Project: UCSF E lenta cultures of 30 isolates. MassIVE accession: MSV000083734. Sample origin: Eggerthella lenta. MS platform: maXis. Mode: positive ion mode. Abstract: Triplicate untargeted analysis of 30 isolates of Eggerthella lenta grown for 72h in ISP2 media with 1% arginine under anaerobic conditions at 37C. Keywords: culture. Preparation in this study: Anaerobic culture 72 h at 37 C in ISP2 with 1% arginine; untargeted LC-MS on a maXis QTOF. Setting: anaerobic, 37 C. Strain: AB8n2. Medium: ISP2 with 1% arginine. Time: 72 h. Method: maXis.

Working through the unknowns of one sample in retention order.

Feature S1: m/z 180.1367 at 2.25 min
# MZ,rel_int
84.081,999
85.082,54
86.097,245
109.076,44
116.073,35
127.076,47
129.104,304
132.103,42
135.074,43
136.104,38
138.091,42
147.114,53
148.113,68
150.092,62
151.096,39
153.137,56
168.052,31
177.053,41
By mass alone: 86.097 C5H12N+, 84.081 C5H10N+.

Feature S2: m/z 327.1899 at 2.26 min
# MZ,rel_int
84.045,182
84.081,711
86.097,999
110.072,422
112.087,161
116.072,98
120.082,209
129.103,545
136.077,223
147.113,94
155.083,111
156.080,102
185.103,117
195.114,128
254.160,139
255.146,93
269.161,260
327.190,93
By mass alone: 147.113 C6H15N2O2+, 129.103 C6H13N2O+, 120.082 C8H10N+, 86.097 C5H12N+, 84.081 C5H10N+, 84.045 C4H6NO+.

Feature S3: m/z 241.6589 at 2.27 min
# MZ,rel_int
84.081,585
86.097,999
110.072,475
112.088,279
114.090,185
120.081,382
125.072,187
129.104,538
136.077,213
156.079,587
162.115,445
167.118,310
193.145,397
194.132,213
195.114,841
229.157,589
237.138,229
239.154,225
No annotation.

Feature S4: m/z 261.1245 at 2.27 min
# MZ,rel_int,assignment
84.045,95,C4H6NO+
84.081,321,C5H10N+
86.097,444,C5H12N+
91.054,69,C7H7+
107.049,264,C7H7O+
110.071,175,
119.049,70,C8H7O+
120.081,221,C8H10N+
129.104,307,C6H13N2O+
136.077,657,C8H10NO+
137.080,98,
147.113,136,
154.075,86,C7H10N2O2+•
155.082,66,C7H11N2O2+
188.072,67,C11H10NO2+ (C3H7NO lost)
227.118,77,
244.167,96,
261.125,999,C14H17N2O3+ precursor
Tentatively cyclo(tyrosyl-prolyl), O=C1NC(Cc2ccc(O)cc2)C(=O)N2CCCC12 or a related isomer (C14H16N2O3, [M+H]+).
Ranked candidates for C14H16N2O3 [M+H]+: cyclo(tyrosyl-prolyl), O=C1NC(Cc2ccc(O)cc2)C(=O)N2CCCC12 (66%); none of these (34%)

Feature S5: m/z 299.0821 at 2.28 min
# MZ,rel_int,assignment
75.026,203,C3H7S+
84.081,161,C5H10N+
86.097,463,C5H12N+
97.028,144,C5H5O2+
103.022,101,C4H7OS+
110.072,138,C5H8N3+
112.051,45,C4H6N3O+
116.071,58,C5H10NO2+
120.082,86,C8H10N+
129.103,182,
136.077,73,C8H10NO+
137.046,210,C5H5N4O+ (piece *n1cnc2c(=O)[nH]cnc21)
145.033,566,C6H9O2S+
156.079,46,
163.043,999,C6H11O3S+ (piece *C1OC(CSC)C(O)C1O)
164.047,65,
165.041,43,C6H5N4O2+
199.182,70,
[M+H]+ of C11H14N4O4S, probably 5'-Methylthioinosine, CSCC1OC(n2cnc3c(=O)[nH]cnc32)C(O)C1O.
Ranked candidates for C11H14N4O4S [M+H]+: 5'-Methylthioinosine, CSCC1OC(n2cnc3c(=O)[nH]cnc32)C(O)C1O (75%); none of these (25%)

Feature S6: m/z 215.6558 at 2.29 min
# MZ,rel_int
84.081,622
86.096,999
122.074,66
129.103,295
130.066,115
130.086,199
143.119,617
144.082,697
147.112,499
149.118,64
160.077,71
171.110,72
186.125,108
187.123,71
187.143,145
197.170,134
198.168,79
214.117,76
Not annotated.

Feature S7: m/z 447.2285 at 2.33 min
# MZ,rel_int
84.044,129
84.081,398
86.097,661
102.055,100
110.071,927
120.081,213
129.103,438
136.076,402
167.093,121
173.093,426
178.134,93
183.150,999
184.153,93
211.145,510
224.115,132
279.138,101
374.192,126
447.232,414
By mass alone: 136.076 C8H10NO+, 120.081 C8H10N+, 102.055 C4H8NO2+, 86.097 C5H12N+, 84.081 C5H10N+, 84.044 C4H6NO+.

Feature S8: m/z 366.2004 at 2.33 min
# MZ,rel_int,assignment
84.081,453,C5H10N+
86.097,999,C5H12N+
110.072,648,C5H8N3+
120.082,584,C8H10N+
129.103,383,C6H13N2O+
136.075,176,C8H10NO+
156.078,121,C6H10N3O2+
162.105,110,C11H14O+•
189.126,107,C11H15N3+•
207.123,110,C9H19O5+
212.104,100,
219.150,307,C13H19N2O+
235.120,105,C13H17NO3+•
247.146,126,
258.143,141,
272.137,89,
317.671,130,
366.197,349,
Ion C18H28N3O5+, likely [M+H]+ of C18H27N3O5; structure open. A better scan would help confirm this.
